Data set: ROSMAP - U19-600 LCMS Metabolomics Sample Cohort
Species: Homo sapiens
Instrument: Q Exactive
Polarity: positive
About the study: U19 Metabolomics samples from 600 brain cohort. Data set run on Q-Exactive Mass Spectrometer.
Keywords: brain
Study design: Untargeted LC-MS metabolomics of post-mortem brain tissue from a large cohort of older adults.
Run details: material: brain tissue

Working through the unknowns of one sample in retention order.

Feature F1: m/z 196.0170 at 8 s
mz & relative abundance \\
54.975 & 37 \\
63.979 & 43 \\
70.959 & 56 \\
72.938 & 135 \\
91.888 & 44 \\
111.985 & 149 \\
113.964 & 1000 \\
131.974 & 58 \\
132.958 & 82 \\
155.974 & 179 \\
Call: Reads as inorganic or metal-containing ion. Confidence 0.80.

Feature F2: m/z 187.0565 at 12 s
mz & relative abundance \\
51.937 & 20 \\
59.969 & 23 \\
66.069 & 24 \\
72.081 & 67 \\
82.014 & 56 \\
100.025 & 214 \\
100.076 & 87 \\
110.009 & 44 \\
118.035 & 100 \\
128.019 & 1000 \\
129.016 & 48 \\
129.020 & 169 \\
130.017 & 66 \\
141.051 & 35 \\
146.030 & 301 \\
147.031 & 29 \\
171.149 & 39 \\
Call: No confident match or formula.

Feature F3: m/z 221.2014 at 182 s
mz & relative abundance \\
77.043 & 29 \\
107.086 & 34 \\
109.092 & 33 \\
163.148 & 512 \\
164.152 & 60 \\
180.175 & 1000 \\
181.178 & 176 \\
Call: Fragments: 180.175 C12H22N+, 163.148 C12H19+. Best ion formula, uncertain: C14H25N2+. Confidence 0.79.

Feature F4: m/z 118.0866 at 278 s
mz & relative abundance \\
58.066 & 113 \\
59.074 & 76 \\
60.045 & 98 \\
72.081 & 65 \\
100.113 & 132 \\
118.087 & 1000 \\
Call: Precursor loses CH2O2 to 72.081, C2H4O2 to 58.066. Ion formula C5H12NO2+; adduct and structure open. Confidence 1.00.

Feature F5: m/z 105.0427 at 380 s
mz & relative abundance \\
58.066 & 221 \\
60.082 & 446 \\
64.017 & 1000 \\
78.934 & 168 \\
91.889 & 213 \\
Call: Not annotated.

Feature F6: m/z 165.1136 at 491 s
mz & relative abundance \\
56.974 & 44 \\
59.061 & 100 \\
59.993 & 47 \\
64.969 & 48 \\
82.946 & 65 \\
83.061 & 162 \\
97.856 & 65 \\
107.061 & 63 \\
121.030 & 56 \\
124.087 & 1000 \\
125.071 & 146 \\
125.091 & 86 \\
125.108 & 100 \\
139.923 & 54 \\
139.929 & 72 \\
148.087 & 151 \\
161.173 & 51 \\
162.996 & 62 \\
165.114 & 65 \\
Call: Precursor loses NH3 to 148.087. Ion formula C8H13N4+; adduct and structure open. This scan alone may not settle the call. Confidence 0.98.

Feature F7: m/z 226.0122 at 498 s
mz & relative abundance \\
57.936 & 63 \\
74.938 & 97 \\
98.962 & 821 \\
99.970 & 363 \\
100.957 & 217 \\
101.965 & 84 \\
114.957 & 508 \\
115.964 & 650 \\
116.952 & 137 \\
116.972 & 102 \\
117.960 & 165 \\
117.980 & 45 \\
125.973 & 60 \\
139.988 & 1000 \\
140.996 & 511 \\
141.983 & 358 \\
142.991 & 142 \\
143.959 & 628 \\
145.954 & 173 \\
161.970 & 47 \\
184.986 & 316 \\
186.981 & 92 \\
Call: Reads as inorganic or metal-containing ion. Confidence 0.80.

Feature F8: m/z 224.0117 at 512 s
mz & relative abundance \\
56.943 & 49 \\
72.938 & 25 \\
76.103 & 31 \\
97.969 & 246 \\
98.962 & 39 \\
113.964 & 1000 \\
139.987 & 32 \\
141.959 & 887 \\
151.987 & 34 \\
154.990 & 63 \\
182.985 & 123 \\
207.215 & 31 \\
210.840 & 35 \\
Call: Reads as inorganic or metal-containing ion. Confidence 0.80.
